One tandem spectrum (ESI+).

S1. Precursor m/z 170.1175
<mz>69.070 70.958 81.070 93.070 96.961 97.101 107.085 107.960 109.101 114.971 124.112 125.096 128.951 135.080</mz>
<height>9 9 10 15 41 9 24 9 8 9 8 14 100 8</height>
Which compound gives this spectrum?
Tentative composition C9H16NO2+. Much of the strong signal is not assigned to this ion. RT 8.1 min.

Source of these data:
Organisms in the study include: Aspergillaceae sp., Meruliaceae sp.
Instrument: Q Exactive Plus
Method: reverse phase LC-MS/MS, Q Exactive Plus
Material: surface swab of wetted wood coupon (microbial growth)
Extract: ethanol swab extract
Data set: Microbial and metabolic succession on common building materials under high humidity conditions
